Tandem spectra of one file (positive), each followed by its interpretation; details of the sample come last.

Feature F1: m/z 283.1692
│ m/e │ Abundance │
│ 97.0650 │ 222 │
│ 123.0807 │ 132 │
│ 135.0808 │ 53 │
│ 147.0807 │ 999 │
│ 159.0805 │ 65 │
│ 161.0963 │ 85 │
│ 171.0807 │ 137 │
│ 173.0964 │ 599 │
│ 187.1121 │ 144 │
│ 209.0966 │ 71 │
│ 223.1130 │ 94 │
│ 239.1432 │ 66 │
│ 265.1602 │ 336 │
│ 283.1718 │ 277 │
Small ions: 135.0808 C9H11O+, 123.0807 C8H11O+, 97.0650 C6H9O+. No confident formula. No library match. Elutes at 6.1 min.

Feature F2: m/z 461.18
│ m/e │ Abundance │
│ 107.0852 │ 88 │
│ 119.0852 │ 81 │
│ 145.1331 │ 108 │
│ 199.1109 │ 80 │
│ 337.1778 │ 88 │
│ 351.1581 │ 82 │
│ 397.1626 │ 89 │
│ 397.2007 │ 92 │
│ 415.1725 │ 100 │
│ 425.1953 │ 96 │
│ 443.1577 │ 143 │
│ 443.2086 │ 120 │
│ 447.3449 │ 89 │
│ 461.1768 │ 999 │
Small ions: 107.0852 C8H11+. No confident formula. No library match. Elutes at 5.9 min.

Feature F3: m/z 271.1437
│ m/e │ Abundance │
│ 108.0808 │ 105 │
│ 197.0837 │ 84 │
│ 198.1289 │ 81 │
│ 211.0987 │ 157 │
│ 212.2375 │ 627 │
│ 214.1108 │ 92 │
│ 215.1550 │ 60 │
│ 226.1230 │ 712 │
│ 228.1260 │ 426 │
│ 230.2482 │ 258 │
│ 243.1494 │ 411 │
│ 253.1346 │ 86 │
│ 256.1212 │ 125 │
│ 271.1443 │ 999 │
Small ions: 108.0808 C7H10N+. No confident formula. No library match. Elutes at 9.2 min.

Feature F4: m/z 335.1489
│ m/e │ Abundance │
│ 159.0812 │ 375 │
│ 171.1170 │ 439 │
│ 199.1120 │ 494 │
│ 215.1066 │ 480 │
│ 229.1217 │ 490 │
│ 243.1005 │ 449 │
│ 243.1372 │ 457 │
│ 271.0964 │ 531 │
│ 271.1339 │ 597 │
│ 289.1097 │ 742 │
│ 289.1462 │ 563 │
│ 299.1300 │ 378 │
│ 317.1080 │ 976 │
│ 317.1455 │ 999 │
Small ions: 171.1170 C13H15+. No confident formula. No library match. Elutes at 3.7 min.

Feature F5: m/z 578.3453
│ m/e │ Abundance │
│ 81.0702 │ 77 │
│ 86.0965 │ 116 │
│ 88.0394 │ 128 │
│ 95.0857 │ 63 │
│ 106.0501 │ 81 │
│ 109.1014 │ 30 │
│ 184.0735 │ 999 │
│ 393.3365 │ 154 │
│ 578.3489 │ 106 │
Small ions: 106.0501 C3H8NO3+, 95.0857 C7H11+, 88.0394 C3H6NO2+, 86.0965 C5H12N+, 81.0702 C6H9+. No confident formula. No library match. Elutes at 10.1 min.

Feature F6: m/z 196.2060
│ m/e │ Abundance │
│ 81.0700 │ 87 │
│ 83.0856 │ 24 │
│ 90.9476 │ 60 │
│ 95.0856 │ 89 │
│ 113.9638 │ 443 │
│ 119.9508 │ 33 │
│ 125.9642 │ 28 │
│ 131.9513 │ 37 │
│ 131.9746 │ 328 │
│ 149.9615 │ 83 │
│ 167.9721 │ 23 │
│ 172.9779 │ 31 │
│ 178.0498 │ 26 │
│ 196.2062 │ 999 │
Small ions: 95.0856 C7H11+, 83.0856 C6H11+, 81.0700 C6H9+. No confident formula. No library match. Elutes at 8.8 min.

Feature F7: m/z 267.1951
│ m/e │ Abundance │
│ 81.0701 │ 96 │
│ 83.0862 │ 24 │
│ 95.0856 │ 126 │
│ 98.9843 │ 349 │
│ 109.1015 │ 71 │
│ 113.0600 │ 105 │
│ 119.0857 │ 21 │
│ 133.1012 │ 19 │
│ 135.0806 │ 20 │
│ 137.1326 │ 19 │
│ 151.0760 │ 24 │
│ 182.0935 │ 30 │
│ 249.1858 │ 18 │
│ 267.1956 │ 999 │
Small ions: 137.1326 C10H17+, 135.0806 C9H11O+, 133.1012 C10H13+, 119.0857 C9H11+, 113.0600 C6H9O2+, 109.1015 C8H13+, 95.0856 C7H11+, 81.0701 C6H9+. No confident formula. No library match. Elutes at 10.3 min.

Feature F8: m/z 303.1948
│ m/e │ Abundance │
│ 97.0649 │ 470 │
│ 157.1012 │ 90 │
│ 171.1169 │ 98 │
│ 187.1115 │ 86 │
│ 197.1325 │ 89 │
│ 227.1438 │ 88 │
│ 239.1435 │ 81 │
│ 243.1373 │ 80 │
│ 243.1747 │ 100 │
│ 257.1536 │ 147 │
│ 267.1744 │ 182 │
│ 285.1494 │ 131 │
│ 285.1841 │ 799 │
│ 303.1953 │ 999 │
Small ions: 171.1169 C13H15+, 157.1012 C12H13+, 97.0649 C6H9O+. No confident formula. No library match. Elutes at 6.6 min.

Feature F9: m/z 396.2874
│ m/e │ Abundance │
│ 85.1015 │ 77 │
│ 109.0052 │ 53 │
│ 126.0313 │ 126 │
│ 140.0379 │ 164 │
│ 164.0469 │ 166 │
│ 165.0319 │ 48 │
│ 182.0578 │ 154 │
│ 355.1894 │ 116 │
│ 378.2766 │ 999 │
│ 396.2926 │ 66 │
Small ions: 85.1015 C6H13+. No confident formula. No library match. Elutes at 9.7 min.

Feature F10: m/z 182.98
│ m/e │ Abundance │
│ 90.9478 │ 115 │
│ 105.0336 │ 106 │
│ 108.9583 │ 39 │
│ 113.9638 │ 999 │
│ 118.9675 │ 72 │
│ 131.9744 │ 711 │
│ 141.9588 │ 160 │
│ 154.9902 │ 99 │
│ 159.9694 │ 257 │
Likely inorganic or metal-containing ion. Estimated probability 0.80. Elutes at 11.3 min.

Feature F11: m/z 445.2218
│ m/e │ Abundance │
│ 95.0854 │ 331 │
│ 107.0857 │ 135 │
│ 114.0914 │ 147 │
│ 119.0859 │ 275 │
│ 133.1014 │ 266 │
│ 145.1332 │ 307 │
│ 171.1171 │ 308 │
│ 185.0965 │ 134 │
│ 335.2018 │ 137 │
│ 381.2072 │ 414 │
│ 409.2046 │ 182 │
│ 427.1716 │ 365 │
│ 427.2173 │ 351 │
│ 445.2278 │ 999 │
Small ions: 171.1171 C13H15+, 145.1332 C7H17N2O+, 133.1014 C10H13+, 119.0859 C9H11+, 114.0914 C6H12NO+, 107.0857 C8H11+, 95.0854 C7H11+. No confident formula. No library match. Elutes at 7.2 min.

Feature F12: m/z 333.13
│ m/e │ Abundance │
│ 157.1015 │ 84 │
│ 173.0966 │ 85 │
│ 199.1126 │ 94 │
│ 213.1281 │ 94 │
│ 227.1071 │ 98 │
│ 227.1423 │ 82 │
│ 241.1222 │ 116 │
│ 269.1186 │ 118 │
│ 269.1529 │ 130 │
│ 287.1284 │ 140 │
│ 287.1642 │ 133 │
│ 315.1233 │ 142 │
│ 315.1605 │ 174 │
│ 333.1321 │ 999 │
Likely calcium adduct ion: CaC18H26OCl+. Estimated probability 0.59. Elutes at 5.1 min.

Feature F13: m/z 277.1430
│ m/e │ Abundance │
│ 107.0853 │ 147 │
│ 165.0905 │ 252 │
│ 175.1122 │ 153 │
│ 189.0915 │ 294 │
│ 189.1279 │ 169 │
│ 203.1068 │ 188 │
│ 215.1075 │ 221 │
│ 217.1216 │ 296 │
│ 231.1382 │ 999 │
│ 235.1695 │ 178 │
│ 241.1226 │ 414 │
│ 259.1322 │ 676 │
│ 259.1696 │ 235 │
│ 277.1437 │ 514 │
Small ions: 107.0853 C8H11+. No confident formula. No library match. Elutes at 9.1 min.

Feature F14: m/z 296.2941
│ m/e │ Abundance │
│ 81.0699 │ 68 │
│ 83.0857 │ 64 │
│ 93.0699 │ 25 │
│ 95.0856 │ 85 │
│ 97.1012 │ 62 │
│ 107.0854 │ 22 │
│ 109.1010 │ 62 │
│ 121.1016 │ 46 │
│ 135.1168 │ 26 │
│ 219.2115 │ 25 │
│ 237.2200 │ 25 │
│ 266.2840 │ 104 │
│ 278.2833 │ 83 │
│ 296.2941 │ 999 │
Small ions: 109.1010 C8H13+, 97.1012 C7H13+, 95.0856 C7H11+, 93.0699 C7H9+, 83.0857 C6H11+, 81.0699 C6H9+. No confident formula. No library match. Elutes at 10.1 min.

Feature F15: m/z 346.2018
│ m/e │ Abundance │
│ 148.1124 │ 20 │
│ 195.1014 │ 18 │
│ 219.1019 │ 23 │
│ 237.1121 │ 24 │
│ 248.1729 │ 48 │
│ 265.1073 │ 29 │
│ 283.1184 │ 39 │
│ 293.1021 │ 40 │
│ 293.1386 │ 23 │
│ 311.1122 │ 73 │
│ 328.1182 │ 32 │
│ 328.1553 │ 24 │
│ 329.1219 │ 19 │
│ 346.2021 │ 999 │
Small ions: 148.1124 C10H14N+. No confident formula. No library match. Elutes at 4.1 min.

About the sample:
Source given for the study: environmental samples
MS platform: Q Exactive
Method: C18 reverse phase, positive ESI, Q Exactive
Material: seawater dissolved organic matter
Extract: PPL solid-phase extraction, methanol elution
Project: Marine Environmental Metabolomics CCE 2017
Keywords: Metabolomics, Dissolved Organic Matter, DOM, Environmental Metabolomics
